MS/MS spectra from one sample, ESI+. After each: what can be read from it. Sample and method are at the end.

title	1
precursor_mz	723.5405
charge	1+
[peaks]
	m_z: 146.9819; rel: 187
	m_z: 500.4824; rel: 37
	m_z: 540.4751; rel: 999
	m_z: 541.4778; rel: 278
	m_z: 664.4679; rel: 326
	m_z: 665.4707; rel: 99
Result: Tentatively the lipid SM 34:2;O2 (C39H77N2O6P, [M+Na]+). RT 16.3 min.
Peak assignments: 664.4679 = C36H68NNaO6P+ loss of C3H9N; 146.9819 = C2H5NaO4P+

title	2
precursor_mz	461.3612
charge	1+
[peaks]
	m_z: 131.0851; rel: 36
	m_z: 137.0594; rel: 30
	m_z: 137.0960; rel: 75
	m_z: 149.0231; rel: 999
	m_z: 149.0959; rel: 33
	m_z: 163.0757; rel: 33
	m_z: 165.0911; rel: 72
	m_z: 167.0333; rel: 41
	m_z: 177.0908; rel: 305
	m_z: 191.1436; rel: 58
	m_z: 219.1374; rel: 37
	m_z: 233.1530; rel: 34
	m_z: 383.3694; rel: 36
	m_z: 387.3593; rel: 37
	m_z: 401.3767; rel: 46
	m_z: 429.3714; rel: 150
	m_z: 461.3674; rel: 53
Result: Best ion formula, uncertain: C29H49O4+. RT 16.4 min.
Peak assignments: 191.1436 = C13H19O+; 177.0908 = C11H13O2+; 167.0333 = C8H7O4+; 165.0911 = C10H13O2+; 149.0231 = C8H5O3+; 137.0960 = C9H13O+

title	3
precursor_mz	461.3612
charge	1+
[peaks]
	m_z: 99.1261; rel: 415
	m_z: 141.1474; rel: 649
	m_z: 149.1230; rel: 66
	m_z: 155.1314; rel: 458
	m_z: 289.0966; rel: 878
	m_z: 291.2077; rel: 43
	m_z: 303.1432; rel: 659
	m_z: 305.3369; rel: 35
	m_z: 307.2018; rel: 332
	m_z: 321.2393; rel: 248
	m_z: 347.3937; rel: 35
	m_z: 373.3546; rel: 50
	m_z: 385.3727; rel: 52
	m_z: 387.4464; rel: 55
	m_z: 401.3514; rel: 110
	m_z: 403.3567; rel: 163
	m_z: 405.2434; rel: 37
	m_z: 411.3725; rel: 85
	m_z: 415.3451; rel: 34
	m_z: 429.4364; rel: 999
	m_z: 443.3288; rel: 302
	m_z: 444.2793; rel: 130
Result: Best ion formula, uncertain: C29H49O4+. This scan alone may not settle the call. Some main peaks are unassigned, so the spectrum may be mixed. RT 16.4 min.

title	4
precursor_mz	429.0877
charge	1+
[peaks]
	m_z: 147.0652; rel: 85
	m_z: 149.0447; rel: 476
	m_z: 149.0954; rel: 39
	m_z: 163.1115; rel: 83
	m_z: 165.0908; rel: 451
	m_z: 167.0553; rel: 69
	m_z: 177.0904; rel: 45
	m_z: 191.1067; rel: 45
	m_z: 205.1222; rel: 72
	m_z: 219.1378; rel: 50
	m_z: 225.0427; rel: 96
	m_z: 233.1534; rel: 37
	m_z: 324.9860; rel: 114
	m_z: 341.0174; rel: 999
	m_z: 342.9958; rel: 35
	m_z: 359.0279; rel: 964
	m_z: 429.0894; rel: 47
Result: Reads as siloxane background ion. RT 16.6 min.

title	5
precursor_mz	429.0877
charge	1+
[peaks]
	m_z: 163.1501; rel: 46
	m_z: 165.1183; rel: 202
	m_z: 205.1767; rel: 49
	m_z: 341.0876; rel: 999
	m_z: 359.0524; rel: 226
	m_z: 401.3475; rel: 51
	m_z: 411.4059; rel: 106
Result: Reads as siloxane background ion. This scan alone may not settle the call. RT 16.6 min.

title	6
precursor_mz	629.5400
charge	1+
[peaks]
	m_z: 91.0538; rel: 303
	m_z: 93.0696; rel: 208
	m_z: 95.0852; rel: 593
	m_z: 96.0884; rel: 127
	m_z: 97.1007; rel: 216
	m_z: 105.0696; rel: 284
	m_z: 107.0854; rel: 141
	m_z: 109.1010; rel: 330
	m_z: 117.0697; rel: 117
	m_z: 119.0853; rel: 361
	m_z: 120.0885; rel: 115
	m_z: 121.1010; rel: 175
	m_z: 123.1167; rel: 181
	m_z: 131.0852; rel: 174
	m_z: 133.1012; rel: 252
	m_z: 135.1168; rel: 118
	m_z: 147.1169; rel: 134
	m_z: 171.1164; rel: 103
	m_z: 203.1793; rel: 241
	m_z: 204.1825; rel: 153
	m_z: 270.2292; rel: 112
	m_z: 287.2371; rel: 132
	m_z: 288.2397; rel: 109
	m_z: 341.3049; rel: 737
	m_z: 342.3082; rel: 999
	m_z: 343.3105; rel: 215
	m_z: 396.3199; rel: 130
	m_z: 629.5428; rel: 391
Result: Best ion formula, uncertain: C41H71O4+. The selected precursor is its M+2 isotope peak. RT 17.1 min.

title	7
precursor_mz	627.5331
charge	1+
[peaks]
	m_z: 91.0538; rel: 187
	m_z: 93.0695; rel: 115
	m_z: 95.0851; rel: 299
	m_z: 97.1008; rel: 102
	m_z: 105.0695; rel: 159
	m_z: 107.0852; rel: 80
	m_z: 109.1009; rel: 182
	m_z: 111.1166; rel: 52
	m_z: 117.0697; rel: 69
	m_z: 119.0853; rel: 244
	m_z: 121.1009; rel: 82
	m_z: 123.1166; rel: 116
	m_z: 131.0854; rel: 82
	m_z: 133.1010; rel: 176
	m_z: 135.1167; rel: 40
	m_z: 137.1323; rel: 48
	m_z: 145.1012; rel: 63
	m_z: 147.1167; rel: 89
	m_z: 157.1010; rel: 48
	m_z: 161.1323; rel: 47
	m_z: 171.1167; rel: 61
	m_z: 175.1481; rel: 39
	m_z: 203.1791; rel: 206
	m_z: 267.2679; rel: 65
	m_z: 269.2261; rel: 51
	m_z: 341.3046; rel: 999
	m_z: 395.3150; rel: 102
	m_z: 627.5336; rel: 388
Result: Best ion formula, uncertain: C41H71O4+. RT 17.1 min.
Peak assignments: 627.5336 = C41H71O4+ precursor; 395.3150 = C24H43O4+; 341.3046 = C21H41O3+; 269.2261 = C20H29+; 267.2679 = C18H35O+; 203.1791 = C15H23+; 171.1167 = C13H15+; 161.1323 = C12H17+; 157.1010 = C12H13+; 147.1167 = C11H15+; 145.1012 = C11H13+; 137.1323 = C10H17+; 133.1010 = C10H13+; 131.0854 = C10H11+; 123.1166 = C9H15+; 121.1009 = C9H13+; 119.0853 = C9H11+; 117.0697 = C9H9+; 111.1166 = C8H15+; 109.1009 = C8H13+; 107.0852 = C8H11+; 105.0695 = C8H9+; 97.1008 = C7H13+; 95.0851 = C7H11+; 93.0695 = C7H9+; 91.0538 = C7H7+

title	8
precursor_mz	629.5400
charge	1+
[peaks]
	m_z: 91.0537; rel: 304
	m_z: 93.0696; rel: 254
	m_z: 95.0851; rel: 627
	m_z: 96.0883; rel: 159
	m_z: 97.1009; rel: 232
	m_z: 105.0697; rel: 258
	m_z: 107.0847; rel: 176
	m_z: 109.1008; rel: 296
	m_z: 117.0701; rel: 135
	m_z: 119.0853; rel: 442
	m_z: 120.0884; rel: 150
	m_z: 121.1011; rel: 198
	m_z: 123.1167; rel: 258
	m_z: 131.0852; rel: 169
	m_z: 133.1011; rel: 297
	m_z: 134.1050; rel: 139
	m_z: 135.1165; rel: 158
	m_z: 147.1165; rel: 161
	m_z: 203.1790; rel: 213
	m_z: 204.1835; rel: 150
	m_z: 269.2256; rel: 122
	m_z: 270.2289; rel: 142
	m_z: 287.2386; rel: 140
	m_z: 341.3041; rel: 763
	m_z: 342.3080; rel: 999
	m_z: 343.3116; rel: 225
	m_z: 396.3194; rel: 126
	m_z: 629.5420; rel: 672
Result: By mass alone: 147.1165 C11H15+, 135.1165 C10H15+, 133.1011 C10H13+, 131.0852 C10H11+, 123.1167 C9H15+, 121.1011 C9H13+, 119.0853 C9H11+, 117.0701 C9H9+, 109.1008 C8H13+, 107.0847 C8H11+, 105.0697 C8H9+, 97.1009 C7H13+, 95.0851 C7H11+, 93.0696 C7H9+, 91.0537 C7H7+. Commonly read as 91.0537 (benzyl or tropylium), though other structures fit. Formula: undetermined. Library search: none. RT 17.2 min.

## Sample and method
Acquired on: LTQ Velos ETD
Run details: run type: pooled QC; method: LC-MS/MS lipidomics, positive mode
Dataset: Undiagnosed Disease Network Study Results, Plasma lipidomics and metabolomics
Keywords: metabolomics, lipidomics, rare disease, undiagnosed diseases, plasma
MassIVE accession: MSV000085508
